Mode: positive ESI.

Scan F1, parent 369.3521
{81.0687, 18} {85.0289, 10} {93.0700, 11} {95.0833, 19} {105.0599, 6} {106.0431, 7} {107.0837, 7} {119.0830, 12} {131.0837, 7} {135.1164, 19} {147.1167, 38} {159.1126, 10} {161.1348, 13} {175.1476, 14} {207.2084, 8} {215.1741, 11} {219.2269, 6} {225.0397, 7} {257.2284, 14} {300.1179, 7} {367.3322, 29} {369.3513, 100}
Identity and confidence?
Best ion formula, uncertain: C27H45+. tR 7.8 min.

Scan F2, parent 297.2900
{81.0696, 12} [C6H9+] {83.0845, 4} [C6H11+] {91.0505, 6} {93.0701, 6} [C7H9+] {102.0908, 6} [C5H12NO+] {112.1109, 8} [C7H14N+] {116.1051, 8} {120.0565, 7} {144.1388, 8} [C8H18NO+] {153.0552, 6} {159.1124, 5} {240.2664, 4} [C16H34N+] {256.2302, 4} {256.2626, 100} [C16H34NO+] {257.2695, 26} {258.2729, 5}
What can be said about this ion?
Best ion formula, uncertain: C18H37N2O+. A better scan would help confirm this. tR 7.8 min.

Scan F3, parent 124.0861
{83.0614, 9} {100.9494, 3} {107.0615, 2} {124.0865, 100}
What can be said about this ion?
Ion formula C6H10N3+; adduct and structure open. A better scan would help confirm this. tR 7.8 min.

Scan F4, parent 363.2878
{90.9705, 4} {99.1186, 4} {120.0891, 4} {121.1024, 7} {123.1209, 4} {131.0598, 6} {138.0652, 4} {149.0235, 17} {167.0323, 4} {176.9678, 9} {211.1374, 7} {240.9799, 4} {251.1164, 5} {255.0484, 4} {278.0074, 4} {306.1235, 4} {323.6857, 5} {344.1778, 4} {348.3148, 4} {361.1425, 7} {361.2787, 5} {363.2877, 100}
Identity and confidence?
Fragments with one fitting formula: 138.0652 C6H8N3O+, 131.0598 C8H7N2+. tR 7.8 min.

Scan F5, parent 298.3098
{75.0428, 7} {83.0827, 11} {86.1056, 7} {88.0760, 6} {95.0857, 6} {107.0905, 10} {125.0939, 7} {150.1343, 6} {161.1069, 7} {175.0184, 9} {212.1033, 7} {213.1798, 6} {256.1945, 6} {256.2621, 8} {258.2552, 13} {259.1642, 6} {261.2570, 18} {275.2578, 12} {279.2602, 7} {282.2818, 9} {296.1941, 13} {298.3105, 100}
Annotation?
Best ion formula, uncertain: C19H40NO+. tR 7.8 min.

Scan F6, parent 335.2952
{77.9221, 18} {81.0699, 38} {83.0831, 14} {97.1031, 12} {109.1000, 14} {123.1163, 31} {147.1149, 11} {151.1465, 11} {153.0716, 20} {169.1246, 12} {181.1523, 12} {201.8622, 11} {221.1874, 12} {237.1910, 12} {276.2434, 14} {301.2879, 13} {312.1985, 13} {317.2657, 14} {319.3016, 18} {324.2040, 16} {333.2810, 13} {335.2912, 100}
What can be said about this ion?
Best ion formula, uncertain: C22H39O2+. tR 7.8 min.

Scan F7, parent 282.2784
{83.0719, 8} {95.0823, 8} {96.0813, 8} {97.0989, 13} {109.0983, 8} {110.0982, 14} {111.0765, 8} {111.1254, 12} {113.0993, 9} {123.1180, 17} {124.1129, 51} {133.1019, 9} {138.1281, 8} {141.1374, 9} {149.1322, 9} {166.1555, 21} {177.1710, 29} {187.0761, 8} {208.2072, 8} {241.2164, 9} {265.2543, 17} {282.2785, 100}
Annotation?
Best ion formula, uncertain: C18H36NO+. A better scan would help confirm this. tR 7.9 min.

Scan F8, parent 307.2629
{81.0691, 31} [C6H9+] {95.0859, 36} [C7H11+] {109.1008, 39} [C8H13+] {121.1027, 9} {123.1169, 22} [C9H15+] {133.0995, 6} {135.1178, 9} {137.1296, 13} {145.0992, 6} {149.1313, 5} [C11H17+] {151.1132, 7} {159.1159, 6} [C12H15+] {161.1302, 8} {163.1483, 8} [C12H19+] {165.1270, 6} [C11H17O+] {177.1312, 12} {223.1677, 7} [C14H23O2+] {233.2258, 6} [C17H29+] {243.2090, 21} [C18H27+] {261.2186, 21} {305.1580, 8} {307.2626, 100} [C20H35O2+ (precursor)]
Best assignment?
Ion C20H35O2+, likely [M+H]+ of C20H34O2; structure open. Class: Fatty Acyls. tR 7.9 min.

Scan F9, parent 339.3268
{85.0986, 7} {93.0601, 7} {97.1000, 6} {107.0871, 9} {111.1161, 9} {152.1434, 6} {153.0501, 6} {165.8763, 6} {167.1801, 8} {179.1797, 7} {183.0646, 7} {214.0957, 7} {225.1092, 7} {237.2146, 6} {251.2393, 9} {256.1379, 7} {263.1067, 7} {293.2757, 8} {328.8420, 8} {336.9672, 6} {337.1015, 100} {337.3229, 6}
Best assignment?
Best ion formula, uncertain: C22H43O2+. A better scan would help confirm this. Some main peaks are unassigned, so the spectrum may be mixed. tR 8.0 min.

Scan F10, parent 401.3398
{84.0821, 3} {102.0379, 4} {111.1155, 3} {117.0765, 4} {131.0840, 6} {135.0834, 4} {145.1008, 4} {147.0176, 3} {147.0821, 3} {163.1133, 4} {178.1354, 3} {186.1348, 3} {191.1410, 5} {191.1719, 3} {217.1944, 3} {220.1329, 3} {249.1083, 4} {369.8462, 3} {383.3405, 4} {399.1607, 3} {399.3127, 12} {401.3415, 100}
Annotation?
Fragments with one fitting formula: 145.1008 C11H13+, 111.1155 C8H15+. tR 8.0 min.

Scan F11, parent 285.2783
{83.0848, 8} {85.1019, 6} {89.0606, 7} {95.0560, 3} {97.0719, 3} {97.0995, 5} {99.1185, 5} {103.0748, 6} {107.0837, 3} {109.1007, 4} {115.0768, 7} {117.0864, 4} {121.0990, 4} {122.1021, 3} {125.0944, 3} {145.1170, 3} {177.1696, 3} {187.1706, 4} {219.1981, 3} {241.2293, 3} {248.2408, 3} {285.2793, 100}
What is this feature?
Ion formula C18H37O2+; adduct and structure open. A better scan would help confirm this. tR 8.0 min.

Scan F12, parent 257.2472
{83.0407, 3} {85.0637, 2} {85.0994, 5} {89.0597, 6} {97.1003, 2} {102.0658, 3} {103.0756, 7} [C5H11O2+] {104.0771, 4} {109.0976, 2} {111.0788, 2} {117.0877, 5} {167.1402, 2} {187.1761, 2} {191.1649, 3} {229.2160, 100} [C14H29O2+] {230.2213, 16} {231.2235, 5} {247.1653, 2} {247.2251, 43} {248.2277, 9} {249.2323, 4} {257.2471, 38} [C16H33O2+ (precursor)]
Which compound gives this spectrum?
Tentatively Ethyl myristate, CCCCCCCCCCCCCC(=O)OCC or a related isomer (C16H32O2, [M+H]+). tR 8.1 min.
Ranked candidates for C16H32O2 [M+H]+: Ethyl myristate, CCCCCCCCCCCCCC(=O)OCC (0.67) | other (0.33)

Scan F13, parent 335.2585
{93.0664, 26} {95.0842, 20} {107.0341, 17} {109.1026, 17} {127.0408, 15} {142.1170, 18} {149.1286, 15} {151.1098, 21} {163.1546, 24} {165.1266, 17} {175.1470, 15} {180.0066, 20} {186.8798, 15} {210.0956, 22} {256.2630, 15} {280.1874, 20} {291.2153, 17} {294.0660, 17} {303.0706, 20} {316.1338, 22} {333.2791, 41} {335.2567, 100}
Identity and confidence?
Ion formula C21H35O3+; adduct and structure open. A better scan would help confirm this. Some main peaks are unassigned, so the spectrum may be mixed. tR 8.1 min.

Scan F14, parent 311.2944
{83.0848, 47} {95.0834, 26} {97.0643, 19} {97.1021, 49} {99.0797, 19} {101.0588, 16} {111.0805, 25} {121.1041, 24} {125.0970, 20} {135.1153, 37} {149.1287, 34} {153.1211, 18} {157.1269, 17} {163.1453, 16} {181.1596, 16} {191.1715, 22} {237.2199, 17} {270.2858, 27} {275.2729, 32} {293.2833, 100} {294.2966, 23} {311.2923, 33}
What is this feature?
Ion formula C20H39O2+; adduct and structure open. tR 8.1 min.

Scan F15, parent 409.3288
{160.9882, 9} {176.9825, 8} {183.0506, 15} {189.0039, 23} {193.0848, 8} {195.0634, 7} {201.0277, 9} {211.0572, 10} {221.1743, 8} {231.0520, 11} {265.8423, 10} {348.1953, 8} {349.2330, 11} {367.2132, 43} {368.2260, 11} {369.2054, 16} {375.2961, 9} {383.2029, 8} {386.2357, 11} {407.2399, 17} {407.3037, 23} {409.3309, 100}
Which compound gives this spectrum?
Unassigned. tR 8.1 min.

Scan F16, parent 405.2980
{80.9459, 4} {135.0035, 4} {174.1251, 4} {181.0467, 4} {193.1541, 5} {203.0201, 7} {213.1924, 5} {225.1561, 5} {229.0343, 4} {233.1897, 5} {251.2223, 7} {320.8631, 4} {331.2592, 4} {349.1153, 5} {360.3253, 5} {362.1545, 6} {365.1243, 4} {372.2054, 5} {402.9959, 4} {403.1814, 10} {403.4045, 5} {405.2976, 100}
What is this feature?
Best ion formula, uncertain: C25H41O4+. A better scan would help confirm this. tR 8.1 min.

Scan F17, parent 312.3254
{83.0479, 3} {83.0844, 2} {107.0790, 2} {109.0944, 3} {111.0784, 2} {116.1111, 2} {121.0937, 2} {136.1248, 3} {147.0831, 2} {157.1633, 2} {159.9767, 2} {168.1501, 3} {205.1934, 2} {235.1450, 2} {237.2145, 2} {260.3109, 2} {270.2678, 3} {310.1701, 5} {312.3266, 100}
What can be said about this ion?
Best ion formula, uncertain: C20H42NO+. A better scan would help confirm this. tR 8.2 min.

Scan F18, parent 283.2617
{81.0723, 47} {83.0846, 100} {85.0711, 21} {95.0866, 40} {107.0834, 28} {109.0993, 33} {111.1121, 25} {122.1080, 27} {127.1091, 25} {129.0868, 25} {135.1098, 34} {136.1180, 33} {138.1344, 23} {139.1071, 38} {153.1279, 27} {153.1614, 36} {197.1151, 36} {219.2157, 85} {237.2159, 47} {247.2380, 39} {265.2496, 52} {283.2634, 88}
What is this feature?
Best ion formula, uncertain: C18H35O2+. Some main peaks are unassigned, so the spectrum may be mixed. tR 8.2 min.

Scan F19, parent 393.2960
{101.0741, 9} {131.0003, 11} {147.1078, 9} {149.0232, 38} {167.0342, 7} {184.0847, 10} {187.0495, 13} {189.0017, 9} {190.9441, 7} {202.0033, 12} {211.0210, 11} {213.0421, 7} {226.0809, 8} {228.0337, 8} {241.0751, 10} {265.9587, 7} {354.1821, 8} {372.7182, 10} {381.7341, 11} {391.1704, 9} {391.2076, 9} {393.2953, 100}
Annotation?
Best ion formula, uncertain: C22H42NaO4+. A better scan would help confirm this. tR 8.2 min.

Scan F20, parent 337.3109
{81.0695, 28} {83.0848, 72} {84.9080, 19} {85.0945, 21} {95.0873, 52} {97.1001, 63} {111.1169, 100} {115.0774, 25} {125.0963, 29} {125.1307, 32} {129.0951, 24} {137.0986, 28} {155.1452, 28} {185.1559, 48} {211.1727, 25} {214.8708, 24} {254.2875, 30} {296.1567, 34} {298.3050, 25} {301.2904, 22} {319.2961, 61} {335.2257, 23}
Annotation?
Best ion formula, uncertain: C22H41O2+. tR 8.2 min.

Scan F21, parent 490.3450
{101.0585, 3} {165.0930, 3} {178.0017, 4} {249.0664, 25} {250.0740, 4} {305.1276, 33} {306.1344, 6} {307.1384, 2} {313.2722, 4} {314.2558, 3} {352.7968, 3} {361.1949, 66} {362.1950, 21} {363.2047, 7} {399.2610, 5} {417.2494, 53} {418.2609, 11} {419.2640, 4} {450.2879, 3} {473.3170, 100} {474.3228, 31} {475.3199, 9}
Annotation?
Best ion formula, uncertain: C29H49NO3P+. This ion alone may not settle the call. tR 8.2 min.

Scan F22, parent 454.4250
{121.1043, 3} {138.1268, 15} [C9H16N+] {139.1109, 3} {139.1258, 5} {166.1210, 16} [C10H16NO+] {184.1326, 43} [C10H18NO2+] {185.1399, 6} {268.3011, 11} {269.2976, 4} {270.3173, 40} {271.3121, 7} {271.3347, 4} {296.2417, 3} {408.4207, 11} [C27H54NO+] {409.4222, 5} {436.3695, 6} {436.4153, 100} [C28H54NO2+] {437.4208, 43} {438.4263, 4} {451.3676, 14} {452.3840, 12} {454.4253, 59} [C28H56NO3+ (precursor)]
Identity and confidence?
Tentatively 10-(octadecylamino)-10-oxodecanoic acid, CCCCCCCCCCCCCCCCCCNC(=O)CCCCCCCCC(=O)O or a related isomer (C28H55NO3, [M+H]+). Class: Fatty Acyls. tR 8.2 min.
Ranked candidates for C28H55NO3 [M+H]+: 10-(octadecylamino)-10-oxodecanoic acid, CCCCCCCCCCCCCCCCCCNC(=O)CCCCCCCCC(=O)O (0.65) | other (0.35)

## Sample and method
Sample origin: Homo sapiens
Mass spectrometer: impact
Time: day 2
Extract: ethanol-water (9:1)
Method: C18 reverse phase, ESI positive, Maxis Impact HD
Clinical group: healthy
Material: feces
Project: Malawi Legume Study
Tags: Stool, metabolomics
